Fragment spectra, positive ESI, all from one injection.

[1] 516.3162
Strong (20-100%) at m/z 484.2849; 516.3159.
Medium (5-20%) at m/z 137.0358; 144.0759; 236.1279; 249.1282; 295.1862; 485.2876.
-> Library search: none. No formula scored well. Neutral losses: CH4O to 484.2849. Small ions: 144.0759 C5H10N3O2+. Retention time: 160 s.

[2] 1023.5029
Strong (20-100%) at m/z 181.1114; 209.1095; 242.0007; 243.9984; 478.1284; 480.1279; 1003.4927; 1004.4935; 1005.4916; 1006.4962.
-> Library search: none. No formula scored well. Neutral losses: HF to 1003.4927. Retention time: 237 s.

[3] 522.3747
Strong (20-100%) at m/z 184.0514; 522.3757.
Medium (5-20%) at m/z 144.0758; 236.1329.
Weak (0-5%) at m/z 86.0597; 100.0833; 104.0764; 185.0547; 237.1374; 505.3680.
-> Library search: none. No formula scored well. Small ions: 144.0758 C5H10N3O2+, 86.0597 C4H8NO+. Retention time: 312 s.

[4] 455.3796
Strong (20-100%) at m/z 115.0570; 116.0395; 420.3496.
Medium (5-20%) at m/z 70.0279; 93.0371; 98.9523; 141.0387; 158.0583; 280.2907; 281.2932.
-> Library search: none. Candidate ion formulas, none certain: C25H51N4OS+ 0.13. Small ions: 70.0279 C3H4NO+. Retention time: 324 s.

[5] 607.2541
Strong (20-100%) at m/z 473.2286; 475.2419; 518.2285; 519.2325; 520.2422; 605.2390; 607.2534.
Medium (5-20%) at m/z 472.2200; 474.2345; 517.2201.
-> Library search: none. Candidate ion formulas, none certain: C27H44O13P+ 0.25; C32H40NaO10+ 0.19. Retention time: 354 s.

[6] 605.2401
Strong (20-100%) at m/z 473.2271 [C28H34NaO5+]; 475.2425 [C28H36NaO5+]; 518.2281; 519.2322 [C29H36NaO7+]; 520.2448; 605.2381 [C32H38NaO10+ (precursor)].
Medium (5-20%) at m/z 471.2241; 474.2342; 502.2317; 521.2418.
-> Ion formula probably C32H38NaO10+. Retention time: 356 s.

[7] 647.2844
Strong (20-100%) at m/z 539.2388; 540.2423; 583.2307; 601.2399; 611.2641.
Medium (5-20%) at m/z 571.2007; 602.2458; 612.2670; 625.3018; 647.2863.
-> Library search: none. Candidate ion formulas, none certain: C32H43N2O12+ 0.11. Neutral losses: C2H6O to 601.2399. Retention time: 358 s.

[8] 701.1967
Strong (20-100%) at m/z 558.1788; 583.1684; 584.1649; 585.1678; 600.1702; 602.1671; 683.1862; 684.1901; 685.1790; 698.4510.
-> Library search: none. No formula scored well. Retention time: 363 s.

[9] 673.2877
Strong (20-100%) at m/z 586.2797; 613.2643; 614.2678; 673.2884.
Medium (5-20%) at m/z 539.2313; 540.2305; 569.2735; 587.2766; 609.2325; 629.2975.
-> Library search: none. No formula scored well. Neutral losses: C2H4O2 to 613.2643. Retention time: 367 s.

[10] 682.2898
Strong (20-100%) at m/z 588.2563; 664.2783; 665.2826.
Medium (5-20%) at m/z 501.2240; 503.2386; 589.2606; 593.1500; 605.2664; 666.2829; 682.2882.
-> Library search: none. Candidate ion formulas, none certain: C36H44NO12+ 0.48. Retention time: 368 s.

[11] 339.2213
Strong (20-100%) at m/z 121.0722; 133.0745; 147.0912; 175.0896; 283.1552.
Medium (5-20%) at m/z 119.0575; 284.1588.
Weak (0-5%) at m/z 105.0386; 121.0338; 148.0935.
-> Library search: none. No formula scored well. Neutral losses: C4H8 to 283.1552. Small ions: 147.0912 C9H11N2+. Retention time: 376 s.

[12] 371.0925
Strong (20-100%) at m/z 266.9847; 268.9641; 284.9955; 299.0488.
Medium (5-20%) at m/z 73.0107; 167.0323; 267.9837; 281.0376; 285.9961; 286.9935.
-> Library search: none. Candidate ion formulas, none certain: C15H19N2O7S+ 0.10. Retention time: 384 s.

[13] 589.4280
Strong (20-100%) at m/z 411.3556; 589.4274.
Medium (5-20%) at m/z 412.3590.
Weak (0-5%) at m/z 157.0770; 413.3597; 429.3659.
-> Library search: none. Candidate ion formulas, none certain: C34H57N2O6+ 0.11. Retention time: 398 s.

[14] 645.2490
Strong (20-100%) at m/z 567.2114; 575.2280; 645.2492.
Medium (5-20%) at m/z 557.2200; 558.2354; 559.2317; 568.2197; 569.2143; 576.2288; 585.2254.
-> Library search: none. No formula scored well. Neutral losses: C2H4O2 to 585.2254. Retention time: 408 s.

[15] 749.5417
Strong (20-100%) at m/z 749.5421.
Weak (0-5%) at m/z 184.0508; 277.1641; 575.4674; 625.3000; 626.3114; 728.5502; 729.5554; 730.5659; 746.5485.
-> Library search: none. No formula scored well. Retention time: 445 s.

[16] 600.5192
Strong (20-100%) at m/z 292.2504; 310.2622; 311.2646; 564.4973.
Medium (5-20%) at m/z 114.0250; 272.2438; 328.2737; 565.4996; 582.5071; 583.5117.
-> Ion formula probably C35H70NO6+. Some main peaks are unassigned, so the spectrum may be mixed. Retention time: 497 s.

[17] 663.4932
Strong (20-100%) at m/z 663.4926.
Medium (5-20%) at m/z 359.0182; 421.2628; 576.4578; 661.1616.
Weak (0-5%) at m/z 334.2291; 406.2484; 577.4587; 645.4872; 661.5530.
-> The ion is C36H68N2NaO7+. A better scan would help confirm this. Retention time: 537 s.

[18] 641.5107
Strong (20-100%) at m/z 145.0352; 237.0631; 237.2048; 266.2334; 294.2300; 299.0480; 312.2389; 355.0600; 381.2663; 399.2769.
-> The ion is C36H69N2O7+. Another ion of the same compound would help confirm this. Retention time: 540 s.

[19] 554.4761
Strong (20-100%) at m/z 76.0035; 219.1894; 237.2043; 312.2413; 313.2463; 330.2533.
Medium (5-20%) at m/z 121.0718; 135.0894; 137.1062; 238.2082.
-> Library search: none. No formula scored well. Retention time: 564 s.

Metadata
Organism: Rivulariaceae (cyanobacteria)
Mass spectrometer: maXis
Method: C18 reversed phase LC-MS/MS, maXis Q-TOF, ESI
Data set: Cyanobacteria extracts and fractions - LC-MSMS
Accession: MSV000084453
